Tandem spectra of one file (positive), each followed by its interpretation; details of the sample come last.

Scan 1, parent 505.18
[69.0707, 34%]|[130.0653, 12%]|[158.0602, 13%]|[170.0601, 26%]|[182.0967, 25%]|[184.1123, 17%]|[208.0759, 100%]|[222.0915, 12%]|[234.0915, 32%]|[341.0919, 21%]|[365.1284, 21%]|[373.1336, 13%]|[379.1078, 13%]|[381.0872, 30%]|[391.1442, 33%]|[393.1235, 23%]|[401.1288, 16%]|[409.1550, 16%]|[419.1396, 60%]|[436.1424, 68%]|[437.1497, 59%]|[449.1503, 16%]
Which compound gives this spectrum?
Fragments with one fitting formula: 130.0653 C9H8N+. tR 2429 s.

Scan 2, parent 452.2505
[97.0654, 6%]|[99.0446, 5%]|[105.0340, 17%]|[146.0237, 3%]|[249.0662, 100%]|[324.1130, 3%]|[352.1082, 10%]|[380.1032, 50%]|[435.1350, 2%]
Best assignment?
Fragments with one fitting formula: 99.0446 C5H7O2+, 97.0654 C6H9O+. tR 2432 s.

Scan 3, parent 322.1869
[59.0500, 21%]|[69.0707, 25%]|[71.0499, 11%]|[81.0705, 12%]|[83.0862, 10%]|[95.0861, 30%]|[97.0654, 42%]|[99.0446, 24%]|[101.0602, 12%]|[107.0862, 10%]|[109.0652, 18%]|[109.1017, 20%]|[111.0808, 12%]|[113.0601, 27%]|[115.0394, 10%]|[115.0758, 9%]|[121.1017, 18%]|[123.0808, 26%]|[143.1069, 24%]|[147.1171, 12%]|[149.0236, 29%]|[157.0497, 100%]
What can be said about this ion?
Fragments with one fitting formula: 143.1069 C8H15O2+, 121.1017 C9H13+, 115.0758 C6H11O2+, 115.0394 C5H7O3+, 113.0601 C6H9O2+, 111.0808 C7H11O+, 109.1017 C8H13+, 109.0652 C7H9O+, 107.0862 C8H11+, 101.0602 C5H9O2+, 99.0446 C5H7O2+, 97.0654 C6H9O+, 95.0861 C7H11+. tR 2433 s.

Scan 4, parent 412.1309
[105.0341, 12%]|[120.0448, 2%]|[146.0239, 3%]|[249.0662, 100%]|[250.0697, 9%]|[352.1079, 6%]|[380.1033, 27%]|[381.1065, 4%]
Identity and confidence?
Not annotated. tR 2438 s.

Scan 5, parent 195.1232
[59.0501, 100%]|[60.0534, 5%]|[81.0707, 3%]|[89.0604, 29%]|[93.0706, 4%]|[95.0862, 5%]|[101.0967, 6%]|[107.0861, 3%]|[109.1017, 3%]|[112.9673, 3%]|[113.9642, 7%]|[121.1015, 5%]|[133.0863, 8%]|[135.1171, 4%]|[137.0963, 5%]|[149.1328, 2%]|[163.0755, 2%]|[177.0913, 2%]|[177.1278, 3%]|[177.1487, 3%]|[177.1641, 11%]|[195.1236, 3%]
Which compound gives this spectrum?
Fragments with one fitting formula: 133.0863 C6H13O3+, 101.0967 C6H13O+. tR 2438 s.

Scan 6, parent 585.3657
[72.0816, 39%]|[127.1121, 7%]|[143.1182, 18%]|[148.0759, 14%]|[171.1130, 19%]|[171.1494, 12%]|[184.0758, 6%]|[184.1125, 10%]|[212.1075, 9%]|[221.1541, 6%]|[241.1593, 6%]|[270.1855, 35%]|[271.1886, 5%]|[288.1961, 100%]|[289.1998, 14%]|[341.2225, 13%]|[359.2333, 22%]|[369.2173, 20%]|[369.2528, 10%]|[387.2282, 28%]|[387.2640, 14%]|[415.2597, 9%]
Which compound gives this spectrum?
Fragments with one fitting formula: 171.1494 C9H19N2O+, 171.1130 C8H15N2O2+, 143.1182 C7H15N2O+, 127.1121 C8H15O+. tR 2444 s.

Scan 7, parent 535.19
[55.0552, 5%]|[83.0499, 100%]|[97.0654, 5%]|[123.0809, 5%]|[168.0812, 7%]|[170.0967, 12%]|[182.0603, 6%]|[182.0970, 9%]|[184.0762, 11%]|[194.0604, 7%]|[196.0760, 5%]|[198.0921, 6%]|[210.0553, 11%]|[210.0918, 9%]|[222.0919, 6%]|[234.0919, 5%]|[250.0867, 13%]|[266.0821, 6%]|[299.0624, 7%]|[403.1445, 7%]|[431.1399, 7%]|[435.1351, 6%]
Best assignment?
Fragments with one fitting formula: 170.0967 C12H12N+, 123.0809 C8H11O+. tR 2447 s.

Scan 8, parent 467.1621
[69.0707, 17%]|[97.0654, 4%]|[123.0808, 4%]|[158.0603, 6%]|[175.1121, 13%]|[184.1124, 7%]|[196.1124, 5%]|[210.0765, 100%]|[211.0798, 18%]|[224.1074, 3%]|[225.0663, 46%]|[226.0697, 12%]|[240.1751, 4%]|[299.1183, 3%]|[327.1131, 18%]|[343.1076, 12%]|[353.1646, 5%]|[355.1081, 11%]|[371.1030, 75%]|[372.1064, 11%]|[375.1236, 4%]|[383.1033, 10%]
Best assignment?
No confident match or formula. tR 2451 s.

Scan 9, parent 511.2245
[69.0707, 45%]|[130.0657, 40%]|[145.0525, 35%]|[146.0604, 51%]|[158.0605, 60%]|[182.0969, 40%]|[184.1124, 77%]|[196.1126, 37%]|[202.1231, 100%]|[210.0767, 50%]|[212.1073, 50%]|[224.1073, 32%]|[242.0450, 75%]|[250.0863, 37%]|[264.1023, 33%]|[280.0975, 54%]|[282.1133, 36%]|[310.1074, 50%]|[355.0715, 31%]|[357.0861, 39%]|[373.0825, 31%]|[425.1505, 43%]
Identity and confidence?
Fragments with one fitting formula: 130.0657 C9H8N+. tR 2459 s.

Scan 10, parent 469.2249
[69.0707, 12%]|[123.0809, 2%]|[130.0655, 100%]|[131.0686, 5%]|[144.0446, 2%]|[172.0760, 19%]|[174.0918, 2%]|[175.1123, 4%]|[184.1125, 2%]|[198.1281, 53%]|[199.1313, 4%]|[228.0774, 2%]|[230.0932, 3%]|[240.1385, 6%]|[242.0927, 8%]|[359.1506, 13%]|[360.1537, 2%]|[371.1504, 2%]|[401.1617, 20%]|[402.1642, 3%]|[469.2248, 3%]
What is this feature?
Fragments with one fitting formula: 130.0655 C9H8N+. tR 2463 s.

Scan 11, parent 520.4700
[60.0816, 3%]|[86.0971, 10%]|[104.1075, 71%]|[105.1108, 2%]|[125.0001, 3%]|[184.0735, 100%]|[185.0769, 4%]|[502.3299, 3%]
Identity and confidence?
Fragments with one fitting formula: 104.1075 C5H14NO+, 86.0971 C5H12N+. tR 2469 s.

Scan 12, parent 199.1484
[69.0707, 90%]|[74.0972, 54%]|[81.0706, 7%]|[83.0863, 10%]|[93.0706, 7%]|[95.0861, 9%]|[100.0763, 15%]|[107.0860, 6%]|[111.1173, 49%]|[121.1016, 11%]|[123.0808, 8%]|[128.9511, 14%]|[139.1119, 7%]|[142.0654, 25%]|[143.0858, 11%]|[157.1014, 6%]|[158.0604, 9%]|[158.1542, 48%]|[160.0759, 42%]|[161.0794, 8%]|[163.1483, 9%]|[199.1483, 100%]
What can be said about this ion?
Fragments with one fitting formula: 157.1014 C12H13+, 143.0858 C11H11+, 121.1016 C9H13+, 107.0860 C8H11+, 95.0861 C7H11+. tR 2470 s.

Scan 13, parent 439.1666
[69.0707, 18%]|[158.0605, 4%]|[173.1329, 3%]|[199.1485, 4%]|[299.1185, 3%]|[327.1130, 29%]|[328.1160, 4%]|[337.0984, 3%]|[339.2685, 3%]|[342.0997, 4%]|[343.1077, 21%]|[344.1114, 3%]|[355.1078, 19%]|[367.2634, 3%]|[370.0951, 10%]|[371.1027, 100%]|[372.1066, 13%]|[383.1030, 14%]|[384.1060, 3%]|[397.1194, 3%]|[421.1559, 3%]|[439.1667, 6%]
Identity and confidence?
Unassigned. tR 2472 s.

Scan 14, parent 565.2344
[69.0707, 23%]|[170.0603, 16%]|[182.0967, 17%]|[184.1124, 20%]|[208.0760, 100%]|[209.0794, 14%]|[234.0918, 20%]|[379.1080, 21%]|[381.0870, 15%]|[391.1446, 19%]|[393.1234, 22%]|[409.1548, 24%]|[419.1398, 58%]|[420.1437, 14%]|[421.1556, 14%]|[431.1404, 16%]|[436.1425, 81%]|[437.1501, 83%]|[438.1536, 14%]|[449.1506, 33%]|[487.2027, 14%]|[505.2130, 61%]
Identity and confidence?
Unknown. tR 2472 s.

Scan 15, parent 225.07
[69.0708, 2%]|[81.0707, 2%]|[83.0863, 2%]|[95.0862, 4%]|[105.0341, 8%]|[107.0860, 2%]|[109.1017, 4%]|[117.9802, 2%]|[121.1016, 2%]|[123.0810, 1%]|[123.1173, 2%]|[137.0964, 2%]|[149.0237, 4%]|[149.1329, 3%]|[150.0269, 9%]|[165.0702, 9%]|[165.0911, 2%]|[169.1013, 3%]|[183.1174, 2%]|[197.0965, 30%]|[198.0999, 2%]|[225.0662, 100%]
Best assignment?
Fragments with one fitting formula: 137.0964 C9H13O+, 121.1016 C9H13+, 109.1017 C8H13+, 107.0860 C8H11+, 95.0862 C7H11+. tR 2474 s.

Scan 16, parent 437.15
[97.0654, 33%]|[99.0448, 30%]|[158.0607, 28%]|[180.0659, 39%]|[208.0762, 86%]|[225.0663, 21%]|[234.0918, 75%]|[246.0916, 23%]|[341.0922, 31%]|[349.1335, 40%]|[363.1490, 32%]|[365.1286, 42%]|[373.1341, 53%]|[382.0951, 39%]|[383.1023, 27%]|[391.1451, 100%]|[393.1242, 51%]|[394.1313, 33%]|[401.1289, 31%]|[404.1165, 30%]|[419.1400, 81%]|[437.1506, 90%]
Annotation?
Reads as metal adduct ion. (p = 0.51). tR 2475 s.

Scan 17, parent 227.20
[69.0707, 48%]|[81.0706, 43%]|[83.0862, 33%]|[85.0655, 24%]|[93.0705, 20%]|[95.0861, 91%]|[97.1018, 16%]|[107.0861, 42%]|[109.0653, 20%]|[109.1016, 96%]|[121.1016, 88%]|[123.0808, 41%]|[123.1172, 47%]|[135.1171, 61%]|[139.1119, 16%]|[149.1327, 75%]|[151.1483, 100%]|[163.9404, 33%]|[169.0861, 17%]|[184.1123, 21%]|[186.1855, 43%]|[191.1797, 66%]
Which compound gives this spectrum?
Fragments with one fitting formula: 151.1483 C11H19+, 139.1119 C9H15O+, 123.1172 C9H15+, 109.1016 C8H13+, 97.1018 C7H13+, 95.0861 C7H11+. tR 2476 s.

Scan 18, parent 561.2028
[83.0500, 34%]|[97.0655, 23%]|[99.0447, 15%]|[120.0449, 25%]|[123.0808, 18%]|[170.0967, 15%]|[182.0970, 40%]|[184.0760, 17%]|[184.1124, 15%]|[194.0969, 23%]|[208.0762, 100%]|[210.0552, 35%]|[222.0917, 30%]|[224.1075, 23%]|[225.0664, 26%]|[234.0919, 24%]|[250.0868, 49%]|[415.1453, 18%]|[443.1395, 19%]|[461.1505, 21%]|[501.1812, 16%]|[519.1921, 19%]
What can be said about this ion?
Fragments with one fitting formula: 170.0967 C12H12N+, 123.0808 C8H11O+, 99.0447 C5H7O2+, 97.0655 C6H9O+. tR 2482 s.

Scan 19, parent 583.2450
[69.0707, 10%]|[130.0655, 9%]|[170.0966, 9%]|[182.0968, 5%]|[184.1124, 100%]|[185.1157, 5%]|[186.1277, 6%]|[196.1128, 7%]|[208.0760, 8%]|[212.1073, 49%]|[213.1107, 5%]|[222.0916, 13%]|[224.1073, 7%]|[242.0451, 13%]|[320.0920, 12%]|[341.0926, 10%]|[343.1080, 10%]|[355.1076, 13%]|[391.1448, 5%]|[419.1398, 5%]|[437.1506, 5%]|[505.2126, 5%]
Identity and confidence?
Fragments with one fitting formula: 170.0966 C12H12N+, 130.0655 C9H8N+. tR 2486 s.

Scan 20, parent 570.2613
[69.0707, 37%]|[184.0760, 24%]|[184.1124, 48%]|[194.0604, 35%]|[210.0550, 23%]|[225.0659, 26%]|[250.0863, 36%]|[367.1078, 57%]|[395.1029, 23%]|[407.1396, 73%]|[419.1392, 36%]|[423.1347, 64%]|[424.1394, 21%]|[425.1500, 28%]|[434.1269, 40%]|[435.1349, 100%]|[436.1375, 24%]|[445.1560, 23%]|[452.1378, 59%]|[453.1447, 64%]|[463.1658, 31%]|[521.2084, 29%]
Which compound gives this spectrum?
Unassigned. tR 2487 s.

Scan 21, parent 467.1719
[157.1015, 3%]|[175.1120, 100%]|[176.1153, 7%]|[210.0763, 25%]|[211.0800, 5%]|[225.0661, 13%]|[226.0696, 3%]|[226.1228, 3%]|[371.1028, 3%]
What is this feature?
No confident match or formula. tR 2496 s.

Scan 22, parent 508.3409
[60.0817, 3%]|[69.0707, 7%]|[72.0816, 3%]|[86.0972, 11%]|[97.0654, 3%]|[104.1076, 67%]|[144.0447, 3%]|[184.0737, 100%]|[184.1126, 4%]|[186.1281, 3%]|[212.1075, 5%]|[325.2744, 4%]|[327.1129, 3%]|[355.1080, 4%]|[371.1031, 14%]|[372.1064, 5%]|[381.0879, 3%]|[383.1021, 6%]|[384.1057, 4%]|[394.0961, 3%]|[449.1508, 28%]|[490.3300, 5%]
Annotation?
Fragments with one fitting formula: 104.1076 C5H14NO+. tR 2498 s.

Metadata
Organism or sample type: Aspergillus terreus
Mass spectrometer: Q Exactive
Project: FAC-MS A terreus
Accession: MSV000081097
